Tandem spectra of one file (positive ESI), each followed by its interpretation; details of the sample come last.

Spectrum(Title="F1", SelectedIonMz=346.2594, Charge="1+", mz=[311.2213, 211.1693, 293.2108, 275.2000, 155.1068, 193.1588, 123.0805, 127.1118, 189.1275, 125.0962, 60.0449, 107.0855, 311.1848, 225.1123, 151.0754, 99.0441, 95.0856, 125.0598, 59.0497, 105.0700, 165.1276, 85.0649, 93.0700, 71.0495, 293.1747, 99.0805, 81.0701, 257.1894, 135.0806, 149.0963, 175.1482, 121.1012, 133.1011, 153.0911, 183.1019, 97.0649], ab=[100, 67, 60, 59, 55, 50, 48, 43, 40, 37, 34, 33, 33, 32, 31, 29, 28, 27, 26, 25, 23, 23, 21, 21, 20, 20, 20, 19, 19, 18, 17, 17, 17, 16, 16, 16], annotation=["C18H31O4+ loss of H2O + NH3", "C13H23O2+", "C18H29O3+ loss of 2 H2O + NH3", "C18H27O2+ loss of H9NO3", "C9H15O2+", "", "", "C8H15O+", "C13H17O+", "", "C2H6NO+", "C8H11+", "", "", "C9H11O2+", "C5H7O2+", "C7H11+", "C7H9O2+", "C3H7O+", "C8H9+", "C11H17O+", "C5H9O+", "C7H9+", "C4H7O+", "", "C6H11O+", "C6H9+", "C18H25O+ loss of H11NO4", "", "C10H13O+", "C13H19+", "", "", "C9H13O2+", "C10H15O3+", "C6H9O+"])
Annotation: Ion formula probably C18H36NO5+. A better scan would help confirm this. (p = 0.81). Eluted at 3.3 min.

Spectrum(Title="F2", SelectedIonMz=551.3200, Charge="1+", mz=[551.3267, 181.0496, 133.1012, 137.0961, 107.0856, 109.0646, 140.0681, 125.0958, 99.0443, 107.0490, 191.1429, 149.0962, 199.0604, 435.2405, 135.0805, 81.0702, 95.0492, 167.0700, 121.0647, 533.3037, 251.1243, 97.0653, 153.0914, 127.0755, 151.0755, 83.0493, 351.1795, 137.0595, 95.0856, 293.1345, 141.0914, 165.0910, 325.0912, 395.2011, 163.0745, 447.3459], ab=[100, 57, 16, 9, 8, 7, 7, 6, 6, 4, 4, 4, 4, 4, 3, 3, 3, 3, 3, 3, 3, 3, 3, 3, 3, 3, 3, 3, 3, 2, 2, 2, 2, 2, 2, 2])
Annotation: Low-mass fragments fit 149.0962 C10H13O+, 137.0961 C9H13O+, 121.0647 C8H9O+, 107.0856 C8H11+, 107.0490 C7H7O+, 99.0443 C5H7O2+, 95.0492 C6H7O+, 81.0702 C6H9+. No confident formula. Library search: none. Eluted at 3.2 min.

Spectrum(Title="F3", SelectedIonMz=339.1799, Charge="1+", mz=[339.1786, 275.0568, 153.0912, 123.0804, 107.0492, 99.0442, 141.0911, 109.0648, 247.0849, 163.0757, 181.0860, 95.0855, 125.0961, 107.0857, 81.0701, 303.1584, 93.0700, 321.1692, 165.0910, 135.0805, 303.1952, 95.0494, 56.9654, 69.0340, 121.0651, 229.0749, 127.1119, 121.1013, 99.0804, 111.0805, 109.1011, 85.0650, 149.0963, 169.0494, 84.9598, 71.0493], ab=[100, 71, 43, 40, 40, 40, 40, 37, 36, 36, 34, 33, 33, 28, 27, 25, 25, 24, 24, 23, 22, 22, 22, 21, 20, 19, 19, 18, 17, 17, 17, 17, 17, 17, 17, 16], annotation=["precursor", "", "C9H13O2+", "", "C7H7O+", "C5H7O2+", "C8H13O2+", "C7H9O+", "", "C10H11O2+", "C10H13O3+", "C7H11+", "", "C8H11+", "C6H9+", "C18H23O4+ loss of 2 H2O", "C7H9+", "C18H25O5+ loss of H2O", "C10H13O2+", "", "", "C6H7O+", "", "C4H5O+", "C8H9O+", "", "C8H15O+", "", "C6H11O+", "C7H11O+", "C8H13+", "C5H9O+", "C10H13O+", "C8H9O4+", "", "C4H7O+"])
Annotation: C18H27O6+; most likely C18H26O6 as [M+H]+. No structure assigned. (p = 0.86). Eluted at 3.2 min.

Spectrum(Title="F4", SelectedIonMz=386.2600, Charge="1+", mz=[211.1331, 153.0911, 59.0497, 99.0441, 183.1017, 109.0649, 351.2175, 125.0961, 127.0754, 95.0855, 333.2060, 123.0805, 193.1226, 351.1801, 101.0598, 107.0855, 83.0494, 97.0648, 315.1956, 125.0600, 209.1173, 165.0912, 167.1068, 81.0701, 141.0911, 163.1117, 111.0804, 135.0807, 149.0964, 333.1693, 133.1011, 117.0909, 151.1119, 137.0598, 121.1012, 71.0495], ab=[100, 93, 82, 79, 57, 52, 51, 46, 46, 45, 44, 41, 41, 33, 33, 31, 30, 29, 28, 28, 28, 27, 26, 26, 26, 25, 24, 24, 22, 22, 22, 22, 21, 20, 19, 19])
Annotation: Low-mass fragments fit 151.1119 C10H15O+, 149.0964 C10H13O+, 141.0911 C8H13O2+, 127.0754 C7H11O2+, 125.0600 C7H9O2+, 111.0804 C7H11O+, 109.0649 C7H9O+, 107.0855 C8H11+, 101.0598 C5H9O2+, 99.0441 C5H7O2+, 97.0648 C6H9O+, 95.0855 C7H11+, 83.0494 C5H7O+, 81.0701 C6H9+, 71.0495 C4H7O+, 59.0497 C3H7O+. No confident formula. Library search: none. Eluted at 3.2 min.

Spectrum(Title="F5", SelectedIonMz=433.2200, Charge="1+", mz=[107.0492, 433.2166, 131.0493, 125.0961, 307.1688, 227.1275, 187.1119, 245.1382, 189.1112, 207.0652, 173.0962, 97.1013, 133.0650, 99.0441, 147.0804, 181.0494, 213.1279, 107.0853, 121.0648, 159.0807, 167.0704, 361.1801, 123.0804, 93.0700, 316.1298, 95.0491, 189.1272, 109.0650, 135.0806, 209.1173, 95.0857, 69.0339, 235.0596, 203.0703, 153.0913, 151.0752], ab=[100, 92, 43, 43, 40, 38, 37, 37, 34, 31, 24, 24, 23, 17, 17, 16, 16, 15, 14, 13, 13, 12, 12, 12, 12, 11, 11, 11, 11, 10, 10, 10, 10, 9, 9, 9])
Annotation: Low-mass fragments fit 121.0648 C8H9O+, 109.0650 C7H9O+, 107.0853 C8H11+, 107.0492 C7H7O+, 99.0441 C5H7O2+, 97.1013 C7H13+, 95.0857 C7H11+, 95.0491 C6H7O+, 93.0700 C7H9+, 69.0339 C4H5O+. Ranked ion formulas (unconfirmed): C22H34NaO7+ (score 0.19, explains 94%); C24H33O7+ (score 0.14, explains 94%). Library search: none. Eluted at 3.2 min.

Spectrum(Title="F6", SelectedIonMz=329.2300, Charge="1+", mz=[123.0805, 169.0862, 127.0754, 127.1118, 315.0859, 125.0961, 95.0855, 155.1068, 189.1275, 107.0856, 141.0910, 275.2005, 99.0441, 71.0495, 81.0701, 149.0963, 93.0700, 211.1689, 121.1013, 313.1643, 293.2105, 109.0648, 193.1588, 97.0648, 165.1279, 109.1014, 85.0649, 67.0546, 293.1744, 295.1899, 153.0911, 133.1013, 209.1177, 139.0751, 95.0492, 249.1485], ab=[100, 84, 84, 79, 73, 69, 63, 63, 61, 57, 55, 54, 53, 48, 48, 43, 42, 42, 42, 41, 38, 37, 36, 35, 33, 31, 31, 31, 29, 29, 29, 29, 28, 27, 27, 27], annotation=["", "C9H13O3+", "C7H11O2+", "C8H15O+", "", "", "C7H11+", "C9H15O2+", "", "C8H11+", "C8H13O2+", "C18H27O2+ loss of 3 H2O", "C5H7O2+", "C4H7O+", "C6H9+", "C10H13O+", "C7H9+", "C13H23O2+", "", "", "C18H29O3+ loss of 2 H2O", "C7H9O+", "C13H21O+", "C6H9O+", "C11H17O+", "C8H13+", "C5H9O+", "C5H7+", "", "C17H27O4+ loss of CH6O", "C9H13O2+", "", "", "C8H11O2+", "C6H7O+", "C15H21O3+ loss of C3H12O2"])
Annotation: C18H33O5+; most likely C18H32O5 as [M+H]+. No structure assigned. (p = 0.82). Eluted at 3.3 min.

Spectrum(Title="F7", SelectedIonMz=419.1676, Charge="1+", mz=[330.1097, 167.0704, 315.0858, 205.0861, 217.0863, 173.0599, 383.1503, 247.0970, 107.0491, 139.0755, 159.0805, 125.0961, 181.0497, 351.1235, 331.1146, 123.0806, 343.1179, 99.0442, 161.0601, 187.0752, 83.0493, 323.1266, 145.0649, 291.1013, 111.0807, 93.0699, 109.0651, 401.1611, 83.0857, 199.0961, 95.0856, 213.1115, 81.0701, 168.0739, 203.0698, 95.0492], ab=[100, 64, 45, 28, 26, 20, 17, 14, 11, 10, 9, 9, 9, 9, 9, 8, 8, 7, 7, 7, 7, 7, 7, 6, 6, 5, 5, 5, 5, 5, 5, 5, 5, 5, 4, 4], annotation=["C18H18O6+•", "C9H11O3+", "C17H15O6+", "C12H13O3+", "C13H13O3+", "C11H9O2+", "C22H23O6+ loss of 2 H2O", "C14H15O4+", "C7H7O+", "C8H11O2+", "C11H11O+", "", "C9H9O4+", "C21H19O5+ loss of CH8O3", "", "", "C19H19O6+ loss of C3H8O2", "C5H7O2+", "C10H9O2+", "C12H11O2+", "C5H7O+", "C20H19O4+ loss of C2H8O4", "C10H9O+", "C19H15O3+", "C7H11O+", "C7H9+", "C7H9O+", "C22H25O7+ loss of H2O", "C6H11+", "C10H15O4+", "C7H11+", "C11H17O4+", "C6H9+", "", "C12H11O3+", "C6H7O+"])
Annotation: [M+H]+ of C22H26O8; best candidate, uncertain: syringaresinol, COc1cc(C2OCC3C(c4cc(OC)c(O)c(OC)c4)OCC23)cc(OC)c1O. (p = 0.58). Eluted at 3.3 min.
Possible structures for C22H26O8 [M+H]+ (probability): syringaresinol, COc1cc(C2OCC3C(c4cc(OC)c(O)c(OC)c4)OCC23)cc(OC)c1O, p=58%; COc1cc(O)cc(OC)c1C1OCC2C(c3c(OC)cc(O)cc3OC)OCC12, p=3%; none of these, p=39%

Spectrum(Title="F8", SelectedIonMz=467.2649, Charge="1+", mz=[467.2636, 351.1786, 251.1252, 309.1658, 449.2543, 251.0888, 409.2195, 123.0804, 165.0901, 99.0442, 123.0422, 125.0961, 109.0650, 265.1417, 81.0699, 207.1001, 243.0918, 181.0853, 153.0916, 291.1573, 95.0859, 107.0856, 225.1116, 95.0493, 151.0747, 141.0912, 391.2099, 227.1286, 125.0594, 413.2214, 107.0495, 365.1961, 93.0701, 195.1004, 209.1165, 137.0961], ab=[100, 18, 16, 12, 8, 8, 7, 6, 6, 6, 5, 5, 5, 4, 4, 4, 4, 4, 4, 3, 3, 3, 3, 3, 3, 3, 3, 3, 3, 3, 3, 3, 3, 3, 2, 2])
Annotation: Precursor loses H2O to 449.2543. Low-mass fragments fit 153.0916 C9H13O2+, 141.0912 C8H13O2+, 137.0961 C9H13O+, 109.0650 C7H9O+, 107.0856 C8H11+, 107.0495 C7H7O+, 99.0442 C5H7O2+, 95.0859 C7H11+, 95.0493 C6H7O+, 93.0701 C7H9+, 81.0699 C6H9+. No confident formula. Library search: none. Eluted at 3.2 min.

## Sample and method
Organism or sample type: Homo sapiens
MS platform: Q Exactive
Preparation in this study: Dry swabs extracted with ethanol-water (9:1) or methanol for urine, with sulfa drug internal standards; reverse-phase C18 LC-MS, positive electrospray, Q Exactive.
Sample metadata: material: oral cavity; extract: ethanol-water (9:1); clinical group: healthy; method: C18 positive ESI, Q Exactive
Data set: Amerindians UrbanizationGradient
